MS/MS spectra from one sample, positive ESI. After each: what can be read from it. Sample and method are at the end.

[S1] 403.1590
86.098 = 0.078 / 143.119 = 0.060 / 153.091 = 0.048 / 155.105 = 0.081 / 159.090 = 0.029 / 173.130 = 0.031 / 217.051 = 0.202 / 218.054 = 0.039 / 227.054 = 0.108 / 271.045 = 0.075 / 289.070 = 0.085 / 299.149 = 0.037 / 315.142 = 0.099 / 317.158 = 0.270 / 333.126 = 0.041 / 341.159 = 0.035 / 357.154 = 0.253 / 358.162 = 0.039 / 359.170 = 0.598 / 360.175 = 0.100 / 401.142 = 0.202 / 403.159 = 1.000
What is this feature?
Losses from the precursor: CH2O2 to 357.154. Low-mass fragments fit 143.119 C7H15N2O+, 86.098 C5H12N+. Formula candidates: C14H23N6O8+ (92% of fragment height). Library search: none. Retention time: 3.3 min.

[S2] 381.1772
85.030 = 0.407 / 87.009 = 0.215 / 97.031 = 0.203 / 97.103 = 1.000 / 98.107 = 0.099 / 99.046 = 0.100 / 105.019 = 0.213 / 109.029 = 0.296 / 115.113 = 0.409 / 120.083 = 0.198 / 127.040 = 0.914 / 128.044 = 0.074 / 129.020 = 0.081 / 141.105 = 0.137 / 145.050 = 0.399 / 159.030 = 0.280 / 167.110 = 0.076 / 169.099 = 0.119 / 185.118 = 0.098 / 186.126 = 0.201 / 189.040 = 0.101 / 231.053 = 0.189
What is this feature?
Low-mass fragments fit 129.020 C5H5O4+, 127.040 C6H7O3+, 120.083 C8H10N+, 115.113 C7H15O+, 105.019 C3H5O4+, 97.103 C7H13+, 87.009 C3H3O3+. No formula scored well. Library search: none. Retention time: 3.3 min.

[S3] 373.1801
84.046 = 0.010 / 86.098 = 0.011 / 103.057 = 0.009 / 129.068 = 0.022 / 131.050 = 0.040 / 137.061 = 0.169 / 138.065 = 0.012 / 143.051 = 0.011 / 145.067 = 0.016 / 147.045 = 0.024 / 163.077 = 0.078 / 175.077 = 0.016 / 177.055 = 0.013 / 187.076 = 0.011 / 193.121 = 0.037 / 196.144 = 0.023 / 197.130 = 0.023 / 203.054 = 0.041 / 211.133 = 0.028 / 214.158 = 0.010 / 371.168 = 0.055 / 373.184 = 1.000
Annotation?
Low-mass fragments fit 86.098 C5H12N+, 84.046 C4H6NO+. No formula scored well. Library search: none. Retention time: 3.4 min.

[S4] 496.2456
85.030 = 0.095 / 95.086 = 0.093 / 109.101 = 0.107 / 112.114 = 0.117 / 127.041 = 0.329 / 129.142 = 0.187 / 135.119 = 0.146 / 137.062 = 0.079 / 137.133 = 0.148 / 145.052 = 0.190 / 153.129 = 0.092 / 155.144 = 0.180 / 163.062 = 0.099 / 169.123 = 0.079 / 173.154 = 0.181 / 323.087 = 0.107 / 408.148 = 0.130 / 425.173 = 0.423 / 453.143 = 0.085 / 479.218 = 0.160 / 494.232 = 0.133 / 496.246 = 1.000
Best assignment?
Likely formula C27H33N3O6 ([M+H]+, ion C27H34N3O6+). This scan alone may not settle the call. Retention time: 3.4 min.
Peak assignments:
  85.030: C4H5O2+
  95.086: C7H11+
  109.101: C8H13+
  112.114: C7H14N+
  127.041: C6H7O3+
  137.133: C10H17+
  145.052: C6H9O4+
  153.129: C10H17O+
  155.144: C10H19O+
  163.062: C6H11O5+
  169.123: C10H17O2+
  173.154: C10H21O2+
  408.148: C23H22NO6+ loss of C4H12N2
  425.173: C23H25N2O6+ loss of C4H9N
  496.246: C27H34N3O6+ precursor
Ranked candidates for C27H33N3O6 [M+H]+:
  9% COc1ccc2cc1Oc1cc(cc(OC)c1O)C=CC(=O)NCCCCNCCCNC(=O)C=C2
  7% COc1cc2cc(OC)c1C=CC(=O)NCCCCNCCCNC(=O)C=Cc1ccc(O)c(c1)O2
  6% COc1c2ccc(c1OC)Oc1cc(ccc1O)C=CC(=O)NCCCNCCCCNC(=O)C=C2
  78% something else

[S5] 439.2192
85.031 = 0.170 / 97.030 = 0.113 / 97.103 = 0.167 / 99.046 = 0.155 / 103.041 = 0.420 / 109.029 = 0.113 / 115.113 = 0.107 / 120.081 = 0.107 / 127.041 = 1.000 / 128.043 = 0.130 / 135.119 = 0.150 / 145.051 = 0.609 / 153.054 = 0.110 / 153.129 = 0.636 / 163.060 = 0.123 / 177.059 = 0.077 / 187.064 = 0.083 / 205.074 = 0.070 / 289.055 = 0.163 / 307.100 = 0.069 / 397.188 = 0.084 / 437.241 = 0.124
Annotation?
Losses from the precursor: C12H20O10 to 115.113. Low-mass fragments fit 153.129 C10H17O+, 135.119 C10H15+, 127.041 C6H7O3+, 120.081 C8H10N+, 115.113 C7H15O+, 103.041 C4H7O3+. No formula scored well. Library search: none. Retention time: 3.5 min.

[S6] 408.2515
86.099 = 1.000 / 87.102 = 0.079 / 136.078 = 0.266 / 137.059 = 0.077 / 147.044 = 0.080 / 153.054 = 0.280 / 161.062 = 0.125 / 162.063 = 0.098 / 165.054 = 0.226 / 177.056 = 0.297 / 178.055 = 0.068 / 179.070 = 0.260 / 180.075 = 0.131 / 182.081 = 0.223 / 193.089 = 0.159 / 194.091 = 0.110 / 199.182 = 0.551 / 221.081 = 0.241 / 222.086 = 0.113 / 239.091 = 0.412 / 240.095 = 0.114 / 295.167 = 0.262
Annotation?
Likely formula C21H33N3O5 ([M+H]+, ion C21H34N3O5+). This scan alone may not settle the call. Retention time: 3.5 min.
Peak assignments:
  147.044: C9H7O2+
  153.054: C6H7N3O2+•
  165.054: C7H7N3O2+•
  177.056: C10H9O3+
  179.070: C8H9N3O2+•
  199.182: C11H23N2O+
  239.091: C10H13N3O4+•
  295.167: C15H23N2O4+
Ranked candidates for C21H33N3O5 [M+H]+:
  10% Ile-Ile-Tyr, CCC(C)C(N)C(=O)NC(C(=O)NC(Cc1ccc(O)cc1)C(=O)O)C(C)CC
  6% Ile-Leu-Tyr, CCC(C)C(N)C(=O)NC(CC(C)C)C(=O)NC(Cc1ccc(O)cc1)C(=O)O
  5% Leu-Leu-Tyr, CC(C)CC(N)C(=O)NC(CC(C)C)C(=O)NC(Cc1ccc(O)cc1)C(=O)O
  4% Leu-Ile-Tyr, CCC(C)C(NC(=O)C(N)CC(C)C)C(=O)NC(Cc1ccc(O)cc1)C(=O)O
  75% something else

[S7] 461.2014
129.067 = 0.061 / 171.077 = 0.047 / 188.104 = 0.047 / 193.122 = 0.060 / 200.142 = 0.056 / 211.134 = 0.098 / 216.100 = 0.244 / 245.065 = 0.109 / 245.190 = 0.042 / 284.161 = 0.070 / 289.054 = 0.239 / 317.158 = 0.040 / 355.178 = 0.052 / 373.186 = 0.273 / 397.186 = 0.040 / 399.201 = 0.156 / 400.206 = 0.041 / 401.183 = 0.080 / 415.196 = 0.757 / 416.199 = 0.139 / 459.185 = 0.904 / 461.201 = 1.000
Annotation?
Likely formula C19H34O11 ([M+Na]+, ion C19H34NaO11+). This ion alone may not settle the call. Retention time: 3.5 min.
Peak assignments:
  193.122: C10H18NaO2+
  211.134: C12H19O3+
  245.065: C8H14NaO7+
  245.190: C15H26NaO+
  289.054: C9H14NaO9+
  317.158: C13H26NaO7+
  355.178: C18H27O7+
  397.186: C18H30NaO8+ loss of CH2O2 + H2O
  399.201: C18H32NaO8+ loss of CH2O3
  415.196: C18H32NaO9+ loss of CH2O2
  461.201: C19H34NaO11+ precursor

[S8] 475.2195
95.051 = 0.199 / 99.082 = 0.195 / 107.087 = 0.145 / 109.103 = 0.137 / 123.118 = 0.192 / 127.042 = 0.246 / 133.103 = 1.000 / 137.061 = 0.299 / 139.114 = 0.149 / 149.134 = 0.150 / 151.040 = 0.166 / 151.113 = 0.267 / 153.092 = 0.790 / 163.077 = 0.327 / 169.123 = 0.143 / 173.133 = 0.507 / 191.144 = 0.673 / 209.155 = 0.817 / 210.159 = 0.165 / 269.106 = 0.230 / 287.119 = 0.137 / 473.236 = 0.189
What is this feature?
Likely formula C22H34O11 ([M+H]+, ion C22H35O11+). Retention time: 3.5 min.
Peak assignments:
  99.082: C6H11O+
  123.118: C9H15+
  133.103: C10H13+
  149.134: C11H17+
  151.040: C8H7O3+
  151.113: C10H15O+
  153.092: C9H13O2+
  163.077: C10H11O2+
  173.133: C13H17+
  191.144: C13H19O+
  209.155: C13H21O2+

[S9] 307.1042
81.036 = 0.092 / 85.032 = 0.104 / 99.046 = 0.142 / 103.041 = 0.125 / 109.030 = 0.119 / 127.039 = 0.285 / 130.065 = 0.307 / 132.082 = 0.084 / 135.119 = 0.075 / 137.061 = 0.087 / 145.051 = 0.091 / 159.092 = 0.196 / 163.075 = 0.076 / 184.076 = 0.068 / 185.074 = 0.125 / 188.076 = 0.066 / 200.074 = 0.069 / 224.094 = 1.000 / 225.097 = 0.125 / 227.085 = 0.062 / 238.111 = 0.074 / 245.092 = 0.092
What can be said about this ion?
Ion formula probably C12H19O9+. This scan alone may not settle the call. Some main peaks are unassigned, so the spectrum may be mixed. Retention time: 3.6 min.

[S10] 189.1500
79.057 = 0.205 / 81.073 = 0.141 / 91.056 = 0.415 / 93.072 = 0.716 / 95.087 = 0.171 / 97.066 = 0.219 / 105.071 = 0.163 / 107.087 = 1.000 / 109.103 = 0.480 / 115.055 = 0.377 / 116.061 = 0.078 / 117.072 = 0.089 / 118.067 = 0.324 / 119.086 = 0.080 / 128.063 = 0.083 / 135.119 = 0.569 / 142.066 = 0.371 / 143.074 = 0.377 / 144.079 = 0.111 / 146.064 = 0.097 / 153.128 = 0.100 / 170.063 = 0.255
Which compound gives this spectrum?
Losses from the precursor: 3 H2O to 135.119. Low-mass fragments fit 119.086 C9H11+. No formula scored well. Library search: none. Retention time: 3.6 min.

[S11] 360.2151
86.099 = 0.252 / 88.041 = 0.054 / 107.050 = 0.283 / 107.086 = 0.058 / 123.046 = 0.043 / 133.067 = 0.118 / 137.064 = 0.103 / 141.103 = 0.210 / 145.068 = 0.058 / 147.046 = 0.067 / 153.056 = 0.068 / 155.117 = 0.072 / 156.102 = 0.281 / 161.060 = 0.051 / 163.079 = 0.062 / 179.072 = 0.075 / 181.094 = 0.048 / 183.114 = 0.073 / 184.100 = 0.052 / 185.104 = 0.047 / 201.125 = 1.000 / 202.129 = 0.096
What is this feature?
Likely formula C16H29N3O6 ([M+H]+, ion C16H30N3O6+). This scan alone may not settle the call. Retention time: 3.7 min.
Peak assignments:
  107.050: C7H7O+
  107.086: C8H11+
  123.046: C7H7O2+
  133.067: C9H9O+
  141.103: C7H13N2O+
  147.046: C9H7O2+
  153.056: C8H9O3+
  156.102: C8H14NO2+
  179.072: C10H11O3+
  183.114: C9H15N2O2+
  201.125: C9H17N2O3+
Ranked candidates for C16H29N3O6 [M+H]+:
  9% Asp-Ile-Ile, CCC(C)C(NC(=O)C(NC(=O)C(N)CC(=O)O)C(C)CC)C(=O)O
  6% Asp-Leu-Ile, CCC(C)C(NC(=O)C(CC(C)C)NC(=O)C(N)CC(=O)O)C(=O)O
  6% Asp-Leu-Leu, CC(C)CC(NC(=O)C(CC(C)C)NC(=O)C(N)CC(=O)O)C(=O)O
  6% Asp-Ile-Leu, CCC(C)C(NC(=O)C(N)CC(=O)O)C(=O)NC(CC(C)C)C(=O)O
  73% something else

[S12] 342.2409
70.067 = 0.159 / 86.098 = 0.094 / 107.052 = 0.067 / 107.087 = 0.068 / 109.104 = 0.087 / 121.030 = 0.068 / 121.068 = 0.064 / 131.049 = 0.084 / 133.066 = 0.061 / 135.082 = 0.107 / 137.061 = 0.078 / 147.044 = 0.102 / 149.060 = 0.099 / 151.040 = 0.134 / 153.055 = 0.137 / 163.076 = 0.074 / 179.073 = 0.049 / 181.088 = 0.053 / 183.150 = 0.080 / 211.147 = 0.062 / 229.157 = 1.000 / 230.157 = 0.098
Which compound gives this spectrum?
Likely formula C17H31N3O4 ([M+H]+, ion C17H32N3O4+). This scan alone may not settle the call. Retention time: 3.7 min.
Peak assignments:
  107.087: C8H11+
  121.030: C7H5O2+
  131.049: C9H7O+
  133.066: C9H9O+
  135.082: C9H11O+
  147.044: C7H5N3O+•
  149.060: C9H9O2+
  151.040: C8H7O3+
  153.055: C6H7N3O2+•
  181.088: C10H13O3+
  183.150: C10H19N2O+
  229.157: C11H21N2O3+
  230.157: C15H20NO+

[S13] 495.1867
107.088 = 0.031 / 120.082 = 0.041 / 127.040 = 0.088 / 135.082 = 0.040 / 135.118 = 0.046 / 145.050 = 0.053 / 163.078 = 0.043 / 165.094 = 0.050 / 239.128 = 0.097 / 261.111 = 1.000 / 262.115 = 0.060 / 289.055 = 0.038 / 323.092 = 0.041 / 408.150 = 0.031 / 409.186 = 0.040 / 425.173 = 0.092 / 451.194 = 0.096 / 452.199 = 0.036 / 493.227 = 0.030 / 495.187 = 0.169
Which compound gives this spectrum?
Likely formula C22H32O11 ([M+Na]+, ion C22H32NaO11+). This scan alone may not settle the call. Retention time: 3.7 min.
Peak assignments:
  127.040: C6H7O3+
  135.082: C9H11O+
  135.118: C10H15+
  145.050: C6H9O4+
  239.128: C11H20NaO4+
  261.111: C13H18NaO4+
  495.187: C22H32NaO11+ precursor

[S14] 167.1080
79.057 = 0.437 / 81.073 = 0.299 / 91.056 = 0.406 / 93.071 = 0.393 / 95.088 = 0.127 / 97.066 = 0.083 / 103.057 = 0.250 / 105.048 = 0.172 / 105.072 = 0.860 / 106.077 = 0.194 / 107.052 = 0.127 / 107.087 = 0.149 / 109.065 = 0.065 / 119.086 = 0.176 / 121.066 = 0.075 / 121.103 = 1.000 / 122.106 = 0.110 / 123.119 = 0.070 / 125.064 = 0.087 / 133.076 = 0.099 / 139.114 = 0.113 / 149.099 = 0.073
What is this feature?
Losses from the precursor: CO to 139.114, CH2O2 to 121.103, C2H4O2 to 107.087. Low-mass fragments fit 121.103 C9H13+, 121.066 C8H9O+, 119.086 C9H11+, 107.087 C8H11+, 97.066 C6H9O+, 93.071 C7H9+. No formula scored well. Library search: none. Retention time: 3.7 min.

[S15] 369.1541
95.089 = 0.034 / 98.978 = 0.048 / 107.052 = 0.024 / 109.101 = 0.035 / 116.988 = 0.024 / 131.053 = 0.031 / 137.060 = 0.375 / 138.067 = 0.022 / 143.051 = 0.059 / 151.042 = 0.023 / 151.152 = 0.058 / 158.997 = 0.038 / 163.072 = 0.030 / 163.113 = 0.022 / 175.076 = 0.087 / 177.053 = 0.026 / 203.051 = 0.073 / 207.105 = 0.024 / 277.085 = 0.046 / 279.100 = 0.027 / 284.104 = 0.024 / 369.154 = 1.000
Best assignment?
Low-mass fragments fit 138.067 C6H8N3O+, 109.101 C8H13+. No formula scored well. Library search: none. Retention time: 3.7 min.

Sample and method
Source given for the study: food metagenome
Instrument: maXis
Study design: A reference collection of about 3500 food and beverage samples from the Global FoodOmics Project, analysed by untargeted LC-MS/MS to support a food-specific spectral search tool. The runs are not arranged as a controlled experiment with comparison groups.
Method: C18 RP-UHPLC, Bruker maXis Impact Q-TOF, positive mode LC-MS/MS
Extract: ethanol
Material: food and beverage
Title: Global Foodomics dataset 3500
